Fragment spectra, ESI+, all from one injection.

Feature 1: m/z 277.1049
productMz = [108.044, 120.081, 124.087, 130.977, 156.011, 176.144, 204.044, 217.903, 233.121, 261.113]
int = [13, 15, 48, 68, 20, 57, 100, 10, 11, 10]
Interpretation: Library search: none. No confident formula. Small ions: 124.087 C6H10N3+, 120.081 C8H10N+, 108.044 C6H6NO+. Observed at 2.4 min.

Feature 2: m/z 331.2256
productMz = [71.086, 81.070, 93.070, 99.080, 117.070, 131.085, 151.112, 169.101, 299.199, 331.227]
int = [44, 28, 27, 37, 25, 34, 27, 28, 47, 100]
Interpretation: Ion formula C21H31O3+; adduct and structure open. Confidence 1.00. Observed at 6.3 min.
Peak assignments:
- m/z 331.227 C21H31O3+ precursor
- m/z 169.101 C13H13+ loss of C8H18O3
- m/z 151.112 C10H15O+ loss of C11H16O2
- m/z 131.085 C10H11+
- m/z 117.070 C9H9+
- m/z 99.080 C6H11O+
- m/z 93.070 C7H9+
- m/z 81.070 C6H9+
- m/z 71.086 C5H11+

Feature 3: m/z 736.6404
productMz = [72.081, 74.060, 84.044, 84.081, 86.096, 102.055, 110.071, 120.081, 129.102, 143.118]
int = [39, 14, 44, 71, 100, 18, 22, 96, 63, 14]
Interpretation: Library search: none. Tentative formulas, best first: C40H86N3O8+ (100% of fragment height). Small ions: 143.118 C7H15N2O+, 129.102 C6H13N2O+, 120.081 C8H10N+, 110.071 C5H8N3+, 102.055 C4H8NO2+, 86.096 C5H12N+, 84.081 C5H10N+, 84.044 C4H6NO+, 74.060 C3H8NO+, 72.081 C4H10N+. Observed at 4.2 min.

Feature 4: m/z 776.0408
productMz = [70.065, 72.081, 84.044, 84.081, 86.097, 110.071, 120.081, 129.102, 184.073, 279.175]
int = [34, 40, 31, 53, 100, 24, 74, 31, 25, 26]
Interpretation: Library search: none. No confident formula. Small ions: 129.102 C6H13N2O+, 120.081 C8H10N+, 110.071 C5H8N3+, 86.097 C5H12N+, 84.081 C5H10N+, 84.044 C4H6NO+, 72.081 C4H10N+, 70.065 C4H8N+. Observed at 5.4 min.

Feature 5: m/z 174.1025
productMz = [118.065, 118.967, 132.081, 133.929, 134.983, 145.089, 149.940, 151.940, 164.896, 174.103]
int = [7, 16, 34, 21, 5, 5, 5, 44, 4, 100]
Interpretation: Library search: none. No confident formula. Small ions: 132.081 C9H10N+, 118.065 C8H8N+. Observed at 9.1 min.

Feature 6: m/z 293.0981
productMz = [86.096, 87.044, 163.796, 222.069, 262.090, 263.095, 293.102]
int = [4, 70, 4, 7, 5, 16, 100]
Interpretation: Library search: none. No confident formula. Small ions: 87.044 C4H7O2+, 86.096 C5H12N+. Observed at 0.9 min.

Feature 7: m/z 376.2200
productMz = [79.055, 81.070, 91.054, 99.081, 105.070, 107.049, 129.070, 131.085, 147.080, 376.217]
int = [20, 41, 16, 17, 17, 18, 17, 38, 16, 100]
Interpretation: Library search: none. No confident formula. Small ions: 131.085 C10H11+, 129.070 C10H9+, 107.049 C7H7O+, 105.070 C8H9+, 99.081 C6H11O+, 91.054 C7H7+, 81.070 C6H9+, 79.055 C6H7+. Observed at 4.4 min.

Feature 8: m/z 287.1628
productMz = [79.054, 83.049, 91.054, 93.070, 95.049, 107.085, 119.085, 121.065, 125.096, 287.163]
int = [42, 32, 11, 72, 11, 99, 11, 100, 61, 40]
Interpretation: Ion formula probably C18H23O3+. Confidence 0.80. Observed at 4.7 min.
Ranked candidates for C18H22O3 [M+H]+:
- CC12C=CC(=O)C=C1CCC1C2CCC2(C)C(=O)OCC12, p=12%
- CC12CCC3C(CCC4=CC(=O)C=CC43O)C1CCC2=O, p=4%
- none of these, p=84%
Peak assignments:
- m/z 287.163 C18H23O3+ precursor
- m/z 125.096 C8H13O+ loss of C10H10O2
- m/z 121.065 C8H9O+ loss of C10H14O2
- m/z 119.085 C9H11+ loss of C9H12O3
- m/z 107.085 C8H11+ loss of C10H12O3
- m/z 95.049 C6H7O+ loss of C12H16O2
- m/z 93.070 C7H9+ loss of C11H14O3
- m/z 91.054 C7H7+ loss of C11H16O3
- m/z 83.049 C5H7O+
- m/z 79.054 C6H7+

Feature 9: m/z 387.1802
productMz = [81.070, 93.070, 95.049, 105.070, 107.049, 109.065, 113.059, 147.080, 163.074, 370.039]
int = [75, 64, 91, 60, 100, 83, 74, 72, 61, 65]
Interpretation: Ion formula probably C22H27O6+. Confidence 0.80. Observed at 3.1 min.
Peak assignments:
- m/z 163.074 C10H11O2+
- m/z 147.080 C10H11O+
- m/z 113.059 C6H9O2+
- m/z 109.065 C7H9O+
- m/z 107.049 C7H7O+
- m/z 105.070 C8H9+
- m/z 95.049 C6H7O+
- m/z 93.070 C7H9+
- m/z 81.070 C6H9+

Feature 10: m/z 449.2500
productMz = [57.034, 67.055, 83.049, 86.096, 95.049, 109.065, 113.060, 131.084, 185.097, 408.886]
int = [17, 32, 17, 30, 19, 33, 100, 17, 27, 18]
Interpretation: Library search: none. Tentative formulas, best first: C20H37N2O9+ (78% of fragment height). Small ions: 113.060 C6H9O2+, 109.065 C7H9O+, 95.049 C6H7O+, 86.096 C5H12N+, 83.049 C5H7O+, 67.055 C5H7+, 57.034 C3H5O+. Observed at 3.7 min.

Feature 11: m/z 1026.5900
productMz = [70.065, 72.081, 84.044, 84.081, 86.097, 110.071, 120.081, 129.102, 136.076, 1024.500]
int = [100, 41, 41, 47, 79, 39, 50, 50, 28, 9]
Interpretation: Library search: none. No confident formula. Small ions: 136.076 C8H10NO+, 129.102 C6H13N2O+, 120.081 C8H10N+, 110.071 C5H8N3+, 86.097 C5H12N+, 84.081 C5H10N+, 84.044 C4H6NO+, 72.081 C4H10N+, 70.065 C4H8N+. Observed at 5.2 min.

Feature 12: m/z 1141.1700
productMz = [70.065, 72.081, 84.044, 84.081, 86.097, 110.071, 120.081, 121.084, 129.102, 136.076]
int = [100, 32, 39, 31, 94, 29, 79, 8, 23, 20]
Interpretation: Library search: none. No confident formula. Small ions: 136.076 C8H10NO+, 129.102 C6H13N2O+, 120.081 C8H10N+, 110.071 C5H8N3+, 86.097 C5H12N+, 84.081 C5H10N+, 84.044 C4H6NO+, 72.081 C4H10N+, 70.065 C4H8N+. Observed at 4.7 min.

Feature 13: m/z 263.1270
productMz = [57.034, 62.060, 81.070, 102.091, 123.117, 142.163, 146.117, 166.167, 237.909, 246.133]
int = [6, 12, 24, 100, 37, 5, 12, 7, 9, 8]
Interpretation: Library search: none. No confident formula. Small ions: 123.117 C9H15+, 102.091 C5H12NO+, 81.070 C6H9+, 62.060 C2H8NO+. Observed at 2.1 min.

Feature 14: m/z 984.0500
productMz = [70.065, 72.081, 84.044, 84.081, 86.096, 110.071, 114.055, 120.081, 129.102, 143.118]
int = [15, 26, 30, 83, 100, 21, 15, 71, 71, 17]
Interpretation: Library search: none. No confident formula. Small ions: 143.118 C7H15N2O+, 129.102 C6H13N2O+, 120.081 C8H10N+, 114.055 C5H8NO2+, 110.071 C5H8N3+, 86.096 C5H12N+, 84.081 C5H10N+, 84.044 C4H6NO+, 72.081 C4H10N+, 70.065 C4H8N+. Observed at 4.1 min.

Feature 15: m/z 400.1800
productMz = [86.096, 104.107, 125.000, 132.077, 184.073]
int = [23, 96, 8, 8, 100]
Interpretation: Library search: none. No confident formula. Small ions: 104.107 C5H14NO+, 86.096 C5H12N+. Observed at 0.5 min.

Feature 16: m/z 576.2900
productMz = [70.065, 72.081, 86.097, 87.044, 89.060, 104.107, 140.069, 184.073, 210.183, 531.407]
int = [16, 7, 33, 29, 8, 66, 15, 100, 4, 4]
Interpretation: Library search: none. No confident formula. Small ions: 104.107 C5H14NO+, 89.060 C4H9O2+, 87.044 C4H7O2+, 86.097 C5H12N+, 72.081 C4H10N+, 70.065 C4H8N+. Observed at 3.5 min.

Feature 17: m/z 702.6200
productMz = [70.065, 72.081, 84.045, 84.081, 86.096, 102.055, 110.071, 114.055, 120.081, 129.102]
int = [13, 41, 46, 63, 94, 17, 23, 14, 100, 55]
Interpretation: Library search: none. No confident formula. Small ions: 129.102 C6H13N2O+, 120.081 C8H10N+, 114.055 C5H8NO2+, 110.071 C5H8N3+, 102.055 C4H8NO2+, 86.096 C5H12N+, 84.081 C5H10N+, 84.045 C4H6NO+, 72.081 C4H10N+, 70.065 C4H8N+. Observed at 4.1 min.

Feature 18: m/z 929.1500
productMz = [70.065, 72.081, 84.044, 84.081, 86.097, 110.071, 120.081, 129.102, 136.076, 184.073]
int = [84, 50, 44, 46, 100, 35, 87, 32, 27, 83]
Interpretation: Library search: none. No confident formula. Small ions: 136.076 C8H10NO+, 129.102 C6H13N2O+, 120.081 C8H10N+, 110.071 C5H8N3+, 86.097 C5H12N+, 84.081 C5H10N+, 84.044 C4H6NO+, 72.081 C4H10N+, 70.065 C4H8N+. Observed at 5.2 min.

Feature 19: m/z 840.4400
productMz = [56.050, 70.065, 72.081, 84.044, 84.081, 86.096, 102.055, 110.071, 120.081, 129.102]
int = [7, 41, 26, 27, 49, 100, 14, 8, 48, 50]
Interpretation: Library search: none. No confident formula. Small ions: 129.102 C6H13N2O+, 120.081 C8H10N+, 110.071 C5H8N3+, 102.055 C4H8NO2+, 86.096 C5H12N+, 84.081 C5H10N+, 84.044 C4H6NO+, 72.081 C4H10N+, 70.065 C4H8N+, 56.050 C3H6N+. Observed at 4.1 min.

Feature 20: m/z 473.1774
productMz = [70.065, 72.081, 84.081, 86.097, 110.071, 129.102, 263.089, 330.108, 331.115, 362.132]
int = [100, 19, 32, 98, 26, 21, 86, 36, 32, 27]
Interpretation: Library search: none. Tentative formulas, best first: C21H25N6O7+ (86% of fragment height). Small ions: 129.102 C6H13N2O+, 110.071 C5H8N3+, 86.097 C5H12N+, 84.081 C5H10N+, 72.081 C4H10N+, 70.065 C4H8N+. Observed at 3.0 min.

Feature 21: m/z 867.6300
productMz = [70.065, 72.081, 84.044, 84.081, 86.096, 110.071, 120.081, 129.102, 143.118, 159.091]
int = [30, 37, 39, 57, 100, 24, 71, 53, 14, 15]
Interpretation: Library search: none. No confident formula. Small ions: 159.091 C10H11N2+, 143.118 C7H15N2O+, 129.102 C6H13N2O+, 120.081 C8H10N+, 110.071 C5H8N3+, 86.096 C5H12N+, 84.081 C5H10N+, 84.044 C4H6NO+, 72.081 C4H10N+, 70.065 C4H8N+. Observed at 4.9 min.

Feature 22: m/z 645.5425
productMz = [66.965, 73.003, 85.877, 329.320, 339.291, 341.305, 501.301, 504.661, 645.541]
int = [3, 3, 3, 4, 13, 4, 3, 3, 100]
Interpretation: Ion formula probably C39H74NaO5+. Confidence 0.66. Observed at 10.3 min.
Peak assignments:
- m/z 645.541 C39H74NaO5+ precursor
- m/z 341.305 C21H41O3+
- m/z 339.291 C21H39O3+
- m/z 329.320 C24H41+

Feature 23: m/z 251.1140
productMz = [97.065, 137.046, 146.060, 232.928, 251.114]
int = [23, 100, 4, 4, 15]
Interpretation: Ion C11H15N4O3+, likely [M+H]+ of C11H14N4O3; structure open. A better scan would help confirm this. Confidence 0.86. Observed at 0.8 min.
Peak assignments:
- m/z 251.114 C11H15N4O3+ precursor
- m/z 146.060 C9H8NO+ loss of C2H7N3O2
- m/z 137.046 C5H5N4O+ loss of C6H10O2
- m/z 97.065 C6H9O+ loss of C5H6N4O2

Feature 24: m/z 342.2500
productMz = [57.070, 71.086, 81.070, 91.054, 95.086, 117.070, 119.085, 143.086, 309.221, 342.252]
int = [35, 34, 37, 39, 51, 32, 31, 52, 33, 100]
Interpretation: Ion formula probably C23H33O2+. The selected precursor is its M+1 isotope peak. Confidence 0.71. Observed at 7.1 min.

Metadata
Source: Mus musculus
Instrument: Q Exactive
Preparation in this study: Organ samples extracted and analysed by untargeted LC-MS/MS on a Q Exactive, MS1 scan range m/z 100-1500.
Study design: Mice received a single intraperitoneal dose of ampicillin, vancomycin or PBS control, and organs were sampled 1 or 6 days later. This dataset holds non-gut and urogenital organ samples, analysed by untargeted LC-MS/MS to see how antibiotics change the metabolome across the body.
Sex: female
Material: heart
Data set: ABX 3D Mouse Plates 22-28
Accession: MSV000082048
